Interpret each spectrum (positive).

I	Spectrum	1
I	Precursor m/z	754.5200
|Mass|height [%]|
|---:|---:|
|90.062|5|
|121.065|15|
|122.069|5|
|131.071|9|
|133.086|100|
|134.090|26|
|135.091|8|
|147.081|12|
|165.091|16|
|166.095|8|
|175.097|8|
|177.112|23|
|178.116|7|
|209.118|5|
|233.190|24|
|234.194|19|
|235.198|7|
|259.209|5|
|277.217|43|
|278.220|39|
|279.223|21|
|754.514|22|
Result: Best ion formula, uncertain: C38H74NO13+. What was isolated is the M+2 isotope of that ion. (p = 0.67). tR 335 s.

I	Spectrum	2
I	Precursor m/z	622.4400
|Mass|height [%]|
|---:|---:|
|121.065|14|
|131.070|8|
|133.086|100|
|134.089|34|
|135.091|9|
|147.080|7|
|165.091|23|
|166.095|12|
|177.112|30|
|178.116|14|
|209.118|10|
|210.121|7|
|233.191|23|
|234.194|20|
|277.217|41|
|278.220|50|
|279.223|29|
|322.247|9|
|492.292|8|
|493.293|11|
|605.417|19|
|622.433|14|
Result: By mass alone: 133.086 C6H13O3+, 131.070 C6H11O3+, 121.065 C8H9O+. Ranked ion formulas (unconfirmed): C34H60N3O7+ 0.37. tR 348 s.

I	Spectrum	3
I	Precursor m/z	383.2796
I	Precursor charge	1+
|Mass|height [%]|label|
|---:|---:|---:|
|93.070|4||
|121.065|100|C8H9O+|
|123.042|2||
|133.086|45||
|147.081|12|C10H11O+|
|165.091|94|C10H13O2+|
|177.113|8||
|183.102|10|C10H15O3+|
|209.118|25|C12H17O3+ (C10H22O2 lost)|
|227.129|6|C12H19O4+ (C10H20O lost)|
|233.191|19|C16H25O+ (*CCOc1ccc(C(C)(C)CC(C)(C)C)cc1)|
|271.155|86|C14H23O5+ (*c1ccc(OCCOCCOCCOCCO)cc1)|
|277.217|17|C18H29O2+ (*CCOCCOc1ccc(C(C)(C)CC(C)(C)C)cc1)|
|365.321|3||
Result: Likely Triton X-45(n=4), CC(C)(C)CC(C)(C)c1ccc(OCCOCCOCCOCCO)cc1 (C22H38O5, [M+H]+). Likely class: Benzene and substituted derivatives. (p = 0.75). tR 379 s.
Possible structures for C22H38O5 [M+H]+ (probability): Triton X-45(n=4), CC(C)(C)CC(C)(C)c1ccc(OCCOCCOCCOCCO)cc1, p=0.75; not listed, p=0.25

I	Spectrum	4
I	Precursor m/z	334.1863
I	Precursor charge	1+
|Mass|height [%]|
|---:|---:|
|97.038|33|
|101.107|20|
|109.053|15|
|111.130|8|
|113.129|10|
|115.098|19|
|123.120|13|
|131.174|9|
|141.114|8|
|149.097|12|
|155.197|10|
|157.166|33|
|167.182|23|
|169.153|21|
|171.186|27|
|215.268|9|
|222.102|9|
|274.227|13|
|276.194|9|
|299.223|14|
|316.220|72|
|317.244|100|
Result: The ion is C15H28NO7+. This scan alone may not settle the call. tR 384 s.

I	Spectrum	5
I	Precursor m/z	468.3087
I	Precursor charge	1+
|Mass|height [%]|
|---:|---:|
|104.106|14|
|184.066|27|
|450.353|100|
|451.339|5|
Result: Best ion formula, uncertain: C22H47NO7P+. Much of the strong signal is not assigned to this ion. tR 383 s.

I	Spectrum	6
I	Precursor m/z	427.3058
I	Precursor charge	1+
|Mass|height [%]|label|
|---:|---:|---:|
|93.070|3||
|119.049|2||
|121.065|100|C8H9O+|
|133.086|81||
|147.081|19|C10H11O+|
|149.096|4||
|163.112|3||
|165.091|94|C10H13O2+|
|177.112|12||
|185.117|3||
|209.118|31|C12H17O3+|
|227.128|7|C12H19O4+|
|233.190|48|C16H25O+ (C8H18O5 lost)|
|271.154|7|C14H23O5+ (C10H20O lost)|
|277.217|51|C18H29O2+ (C6H14O4 lost)|
|315.181|50|C16H27O6+ (C8H16 lost)|
Result: [M+H]+ of C24H42O6; best candidate, uncertain: CC(C)(C)CC(C)(C)c1ccc(OCCOCCOCCOCCOCCO)cc1. Likely class: Benzene and substituted derivatives. (p = 0.69). tR 372 s.
Possible structures for C24H42O6 [M+H]+ (probability): CC(C)(C)CC(C)(C)c1ccc(OCCOCCOCCOCCOCCO)cc1, p=0.69; CCCCCC(C)(C)c1ccc(OCCOCCOCCOCCOCCO)cc1, p=0.04; not listed, p=0.27

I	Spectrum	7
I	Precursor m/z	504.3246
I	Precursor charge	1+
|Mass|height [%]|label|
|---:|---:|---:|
|97.065|5|C6H9O+|
|99.044|5||
|113.060|4||
|115.076|3||
|123.081|4||
|217.099|5|C10H18O3P+|
|319.110|8|C17H20O4P+ (C12H27N lost)|
|375.173|100|C21H28O4P+ (C8H19N lost)|
|431.236|60|C25H36O4P+ (C4H11N lost)|
|447.170|3||
|448.174|3||
|487.298|15|C29H44O4P+ (NH3 lost)|
Result: Best ion formula, uncertain: C29H47NO4P+. (p = 0.59). tR 332 s.
Possible structures for C29H43O4P [M+NH4]+ (probability): CC(C)(C)c1cc2c(c(C(C)(C)C)c1)OP(=O)(O)Oc1c(cc(C(C)(C)C)cc1C(C)(C)C)C2, p=0.47; not listed, p=0.53

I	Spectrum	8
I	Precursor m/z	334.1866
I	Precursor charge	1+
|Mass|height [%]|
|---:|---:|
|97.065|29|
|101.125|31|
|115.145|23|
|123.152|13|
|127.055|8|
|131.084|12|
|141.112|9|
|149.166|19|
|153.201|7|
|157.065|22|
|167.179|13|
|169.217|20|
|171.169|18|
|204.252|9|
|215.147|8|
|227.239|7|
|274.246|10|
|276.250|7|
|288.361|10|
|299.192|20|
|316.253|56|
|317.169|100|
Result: Best ion formula, uncertain: C15H28NO7+. This scan alone may not settle the call. Much of the strong signal is not assigned to this ion. tR 336 s.

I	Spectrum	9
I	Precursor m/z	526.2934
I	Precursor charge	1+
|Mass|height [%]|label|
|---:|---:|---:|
|385.312|100|C26H41O2+ (CH4NO5P lost)|
|385.920|3||
|508.358|10||
|509.406|3||
Result: The ion is C27H45NO7P+. Likely class: Glycerophospholipids. This scan alone may not settle the call. (p = 0.94). tR 396 s.

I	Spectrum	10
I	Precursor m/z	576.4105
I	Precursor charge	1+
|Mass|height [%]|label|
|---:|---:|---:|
|121.065|27|C8H9O+|
|131.071|6|C6H11O3+|
|133.086|100|C6H13O3+|
|134.090|4||
|147.081|14|C10H11O+|
|149.097|5|C10H13O+|
|165.092|42|C10H13O2+|
|167.107|4|C10H15O2+|
|177.113|30|C8H17O4+|
|191.107|7|C12H15O2+|
|209.118|18|C12H17O3+|
|211.134|3||
|221.139|5|C10H21O5+|
|233.191|50|C16H25O+|
|234.194|6||
|259.206|7|C18H27O+|
|277.217|98|C18H29O2+|
|278.220|13||
|321.244|11||
|359.208|4||
|447.261|14|C22H39O9+ (C8H19N lost)|
|559.386|7|C30H55O9+ (NH3 lost)|
Result: [M+NH4]+ of C30H54O9; best candidate, uncertain: Anapoe-X-114, CC(C)(C)CC(C)(C)c1ccc(OCCOCCOCCOCCOCCOCCOCCOCCO)cc1. Likely class: Benzene and substituted derivatives. (p = 0.61). tR 350 s.
Possible structures for C30H54O9 [M+NH4]+ (probability): Anapoe-X-114, CC(C)(C)CC(C)(C)c1ccc(OCCOCCOCCOCCOCCOCCOCCOCCO)cc1, p=0.61; not listed, p=0.39

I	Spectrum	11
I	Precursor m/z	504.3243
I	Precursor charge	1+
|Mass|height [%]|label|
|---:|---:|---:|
|277.217|2||
|319.111|7|C17H20O4P+ (C12H27N lost)|
|375.173|100|C21H28O4P+ (C8H19N lost)|
|431.236|63|C25H36O4P+ (C4H11N lost)|
|487.298|19|C29H44O4P+ (NH3 lost)|
Result: Best ion formula, uncertain: C29H47NO4P+. (p = 0.59). tR 352 s.
Possible structures for C29H43O4P [M+NH4]+ (probability): CC(C)(C)c1cc2c(c(C(C)(C)C)c1)OP(=O)(O)Oc1c(cc(C(C)(C)C)cc1C(C)(C)C)C2, p=0.47; not listed, p=0.53

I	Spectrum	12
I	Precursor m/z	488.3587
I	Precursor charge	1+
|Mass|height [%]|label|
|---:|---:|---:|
|121.065|45|C8H9O+|
|133.086|100||
|147.081|12|C10H11O+|
|165.091|71|C10H13O2+|
|167.107|4||
|177.113|29||
|191.107|4||
|209.118|32|C12H17O3+|
|221.139|4||
|233.190|41|C16H25O+ (*CCOc1ccc(C(C)(C)CC(C)(C)C)cc1)|
|259.206|4||
|271.154|11|C14H23O5+|
|277.217|84||
|315.181|9|C16H27O6+ (C10H23NO lost)|
|319.110|5||
|320.114|8||
|321.243|9||
|359.207|86|C18H31O7+ (*c1ccc(OCCOCCOCCOCCOCCOCCO)cc1)|
|375.173|20||
|376.176|49||
|432.240|8||
|471.332|18|C26H47O7+ (NH3 lost)|
Result: Likely CC(C)(C)CC(C)(C)c1ccc(OCCOCCOCCOCCOCCOCCO)cc1 (C26H46O7, [M+NH4]+). Likely class: Benzene and substituted derivatives. (p = 0.72). tR 363 s.
Possible structures for C26H46O7 [M+NH4]+ (probability): CC(C)(C)CC(C)(C)c1ccc(OCCOCCOCCOCCOCCOCCO)cc1, p=0.72; not listed, p=0.28

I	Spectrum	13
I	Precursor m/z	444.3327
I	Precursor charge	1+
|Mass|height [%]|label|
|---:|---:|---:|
|121.065|33|C8H9O+|
|133.086|50||
|147.081|6|C10H11O+|
|165.091|50|C10H13O2+|
|177.112|10||
|209.118|24|C12H17O3+|
|227.128|8|C12H19O4+|
|233.190|17|C16H25O+ (*CCOc1ccc(C(C)(C)CC(C)(C)C)cc1)|
|271.155|6|C14H23O5+ (C10H23NO lost)|
|277.217|30||
|315.181|100|C16H27O6+ (*c1ccc(OCCOCCOCCOCCOCCO)cc1)|
|321.243|3||
|427.306|10|C24H43O6+ (NH3 lost)|
Result: Likely CC(C)(C)CC(C)(C)c1ccc(OCCOCCOCCOCCOCCO)cc1 (C24H42O6, [M+NH4]+). Likely class: Benzene and substituted derivatives. (p = 0.71). tR 369 s.
Possible structures for C24H42O6 [M+NH4]+ (probability): CC(C)(C)CC(C)(C)c1ccc(OCCOCCOCCOCCOCCO)cc1, p=0.71; CCCCCC(C)(C)c1ccc(OCCOCCOCCOCCOCCO)cc1, p=0.04; not listed, p=0.25

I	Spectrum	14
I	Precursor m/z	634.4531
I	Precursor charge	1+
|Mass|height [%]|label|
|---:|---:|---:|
|121.065|21|C8H9O+|
|131.070|7|C6H11O3+|
|133.086|100|C6H13O3+|
|135.081|3||
|147.081|13|C10H11O+|
|149.096|7|C10H13O+|
|163.112|5|C11H15O+|
|165.091|28|C10H13O2+|
|167.107|3||
|175.097|3||
|177.112|23|C8H17O4+|
|191.107|6|C12H15O2+|
|193.122|3||
|209.117|11|C12H17O3+|
|211.133|3||
|221.139|4||
|247.206|56|C17H27O+|
|273.222|7|C19H29O+|
|289.253|2||
|291.232|83|C19H31O2+|
|335.259|4|C21H35O3+|
|491.286|3||
Result: [M+NH4]+ of C33H60O10; best candidate, uncertain: Nonoxynol-9, CCCCCCCCCc1ccc(OCCOCCOCCOCCOCCOCCOCCOCCOCCO)cc1. Likely class: Phenol ethers. (p = 0.52). tR 393 s.
Possible structures for C33H60O10 [M+NH4]+ (probability): Nonoxynol-9, CCCCCCCCCc1ccc(OCCOCCOCCOCCOCCOCCOCCOCCOCCO)cc1, p=0.52; CCC(C)CCC(CC)c1ccc(OCCOCCOCCOCCOCCOCCOCCOCCOCCO)cc1, p=0.07; CCC(C)CC(C)(CC)c1ccc(OCCOCCOCCOCCOCCOCCOCCOCCOCCO)cc1, p=0.06; CCCCCCC(C)(C)c1ccc(OCCOCCOCCOCCOCCOCCOCCOCCOCCO)cc1, p=0.05; not listed, p=0.30

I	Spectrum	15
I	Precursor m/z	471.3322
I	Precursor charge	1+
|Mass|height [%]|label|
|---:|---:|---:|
|93.070|4||
|119.050|3||
|121.065|92|C8H9O+|
|131.070|2||
|133.086|100||
|135.081|2||
|147.081|26|C10H11O+|
|149.096|6|C10H13O+|
|163.113|4||
|165.091|95|C10H13O2+|
|167.107|3||
|177.113|21||
|191.107|4|C12H15O2+|
|209.118|27|C12H17O3+|
|227.129|2||
|233.190|73|C16H25O+|
|259.206|3||
|271.155|6|C14H23O5+|
|277.217|90|C18H29O2+ (C8H18O5 lost)|
|315.181|5|C16H27O6+ (C10H20O lost)|
|321.245|3||
|359.207|19|C18H31O7+ (C8H16 lost)|
Result: [M+H]+ of C26H46O7; best candidate, uncertain: CC(C)(C)CC(C)(C)c1ccc(OCCOCCOCCOCCOCCOCCO)cc1. Likely class: Benzene and substituted derivatives. (p = 0.67). tR 369 s.
Possible structures for C26H46O7 [M+H]+ (probability): CC(C)(C)CC(C)(C)c1ccc(OCCOCCOCCOCCOCCOCCO)cc1, p=0.67; not listed, p=0.33

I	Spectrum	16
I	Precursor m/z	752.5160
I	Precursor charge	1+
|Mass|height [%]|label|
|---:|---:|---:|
|121.065|21|C8H9O+|
|131.071|11|C6H11O3+|
|133.086|100|C6H13O3+|
|147.081|20|C10H11O+|
|149.096|8|C10H13O+|
|163.112|4||
|165.091|23|C10H13O2+|
|167.107|4|C10H15O2+|
|175.097|7|C8H15O4+|
|177.113|27|C8H17O4+|
|191.107|8|C12H15O2+|
|193.123|4|C12H17O2+|
|209.118|9|C12H17O3+|
|211.133|4|C12H19O3+|
|221.139|3||
|233.191|68|C16H25O+|
|235.133|3||
|259.206|10|C18H27O+|
|275.238|5|C19H31O+|
|277.217|96|C18H29O2+|
|303.233|4|C20H31O2+|
|321.243|6|C20H33O3+|
Result: Tentatively CC(C)(C)CC(C)(C)c1ccc(OCCOCCOCCOCCOCCOCCOCCOCCOCCOCCOCCOCCO)cc1 or a related isomer (C38H70O13, [M+NH4]+). (p = 0.51). tR 330 s.
Possible structures for C38H70O13 [M+NH4]+ (probability): CC(C)(C)CC(C)(C)c1ccc(OCCOCCOCCOCCOCCOCCOCCOCCOCCOCCOCCOCCO)cc1, p=0.42; CCCCCCCCc1ccc(OCCOCCOCCOCCOCCOCCOCCOCCOCCOCCOCCOCCO)cc1, p=0.17; not listed, p=0.41

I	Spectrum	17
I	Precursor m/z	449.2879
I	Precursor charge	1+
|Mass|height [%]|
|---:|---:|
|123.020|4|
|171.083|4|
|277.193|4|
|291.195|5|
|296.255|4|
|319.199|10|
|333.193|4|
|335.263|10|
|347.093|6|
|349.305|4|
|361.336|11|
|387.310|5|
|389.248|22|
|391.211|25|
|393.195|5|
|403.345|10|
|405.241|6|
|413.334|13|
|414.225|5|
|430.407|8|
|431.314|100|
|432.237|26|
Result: Best ion formula, uncertain: C24H42NaO6+. This ion alone may not settle the call. tR 381 s.

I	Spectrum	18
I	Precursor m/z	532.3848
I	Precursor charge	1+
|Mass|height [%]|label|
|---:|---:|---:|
|121.065|34|C8H9O+|
|131.071|4||
|133.086|100||
|147.081|11|C10H11O+|
|149.097|4|C10H13O+|
|165.091|46|C10H13O2+|
|167.108|4|C10H15O2+|
|177.112|27||
|191.107|5|C12H15O2+|
|209.117|23|C12H17O3+|
|221.139|4||
|233.190|41|C16H25O+ (*CCOc1ccc(C(C)(C)CC(C)(C)C)cc1)|
|259.206|3||
|277.217|84|C18H29O2+ (*CCOCCOc1ccc(C(C)(C)CC(C)(C)C)cc1)|
|315.181|6|C16H27O6+|
|321.244|10||
|359.207|4||
|375.172|39||
|403.233|29|C20H35O8+ (*c1ccc(OCCOCCOCCOCCOCCOCCOCCO)cc1)|
|431.235|31||
|487.298|12||
|515.359|11|C28H51O8+ (NH3 lost)|
Result: Likely CC(C)(C)CC(C)(C)c1ccc(OCCOCCOCCOCCOCCOCCOCCO)cc1 (C28H50O8, [M+NH4]+). Likely class: Benzene and substituted derivatives. (p = 0.73). tR 369 s.
Possible structures for C28H50O8 [M+NH4]+ (probability): CC(C)(C)CC(C)(C)c1ccc(OCCOCCOCCOCCOCCOCCOCCO)cc1, p=0.73; not listed, p=0.27

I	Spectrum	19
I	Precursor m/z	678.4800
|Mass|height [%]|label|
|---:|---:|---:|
|121.065|13|C8H9O+|
|131.071|9|C6H11O3+|
|133.086|100|C6H13O3+|
|147.081|9|C10H11O+|
|149.096|6|C10H13O+|
|163.112|4||
|165.091|20|C10H13O2+|
|175.097|7|C8H15O4+|
|177.112|31|C8H17O4+|
|191.107|7|C12H15O2+|
|193.122|4|C12H17O2+|
|209.118|10|C12H17O3+|
|211.133|4|C12H19O3+|
|221.139|6|C10H21O5+|
|247.206|41|C17H27O+|
|273.222|9|C19H29O+|
|289.253|4||
|291.232|80|C19H31O2+|
|317.248|4||
|335.259|10|C21H35O3+|
|535.313|3||
|661.455|5|C35H65O11+ (NH3 lost)|
Result: Tentatively CCCCCCCCCc1ccc(OCCOCCOCCOCCOCCOCCOCCOCCOCCOCCO)cc1 or a related isomer (C35H64O11, [M+NH4]+). Likely class: Phenol ethers. (p = 0.53). tR 390 s.
Possible structures for C35H64O11 [M+NH4]+ (probability): CCCCCCCCCc1ccc(OCCOCCOCCOCCOCCOCCOCCOCCOCCOCCO)cc1, p=0.34; CC(C)CC(C)CC(C)c1ccc(OCCOCCOCCOCCOCCOCCOCCOCCOCCOCCO)cc1, p=0.06; CCC(C)CCC(CC)c1ccc(OCCOCCOCCOCCOCCOCCOCCOCCOCCOCCO)cc1, p=0.06; CCCCCCC(C)(C)c1ccc(OCCOCCOCCOCCOCCOCCOCCOCCOCCOCCO)cc1, p=0.04; CC(C)CCCCCCc1ccc(OCCOCCOCCOCCOCCOCCOCCOCCOCCOCCO)cc1, p=0.03; not listed, p=0.47

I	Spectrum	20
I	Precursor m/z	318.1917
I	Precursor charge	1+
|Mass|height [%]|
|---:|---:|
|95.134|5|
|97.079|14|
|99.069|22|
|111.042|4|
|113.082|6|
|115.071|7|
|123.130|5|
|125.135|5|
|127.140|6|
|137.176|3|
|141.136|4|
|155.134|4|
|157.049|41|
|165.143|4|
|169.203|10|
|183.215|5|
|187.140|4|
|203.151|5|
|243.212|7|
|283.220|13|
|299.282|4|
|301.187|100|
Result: The ion is C15H28NO6+. This scan alone may not settle the call. tR 390 s.

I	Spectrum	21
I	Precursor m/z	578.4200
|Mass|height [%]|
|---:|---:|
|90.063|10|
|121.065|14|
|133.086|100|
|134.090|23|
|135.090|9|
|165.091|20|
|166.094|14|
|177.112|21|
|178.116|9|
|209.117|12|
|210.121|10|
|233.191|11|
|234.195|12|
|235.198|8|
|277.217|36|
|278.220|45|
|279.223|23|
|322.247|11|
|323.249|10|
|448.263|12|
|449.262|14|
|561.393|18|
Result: Precursor loses NH3 to 561.393. By mass alone: 133.086 C6H13O3+, 121.065 C8H9O+. tR 356 s.

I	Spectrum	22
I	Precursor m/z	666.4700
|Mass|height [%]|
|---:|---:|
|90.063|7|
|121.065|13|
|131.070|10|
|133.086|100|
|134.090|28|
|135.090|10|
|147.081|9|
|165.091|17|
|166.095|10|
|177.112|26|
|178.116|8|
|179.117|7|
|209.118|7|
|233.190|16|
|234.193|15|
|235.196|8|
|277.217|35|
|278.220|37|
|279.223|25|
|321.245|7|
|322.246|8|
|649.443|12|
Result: C34H66NO11+; most likely C34H62O11 as [M+NH4]+. No structure assigned. What was isolated is the M+2 isotope of that ion. (p = 0.82). tR 344 s.

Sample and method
Species: Homo sapiens
MS platform: LTQ Velos ETD
Clinical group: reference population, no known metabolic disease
Method: LC-MS/MS lipidomics positive mode
Material: blood plasma
Study: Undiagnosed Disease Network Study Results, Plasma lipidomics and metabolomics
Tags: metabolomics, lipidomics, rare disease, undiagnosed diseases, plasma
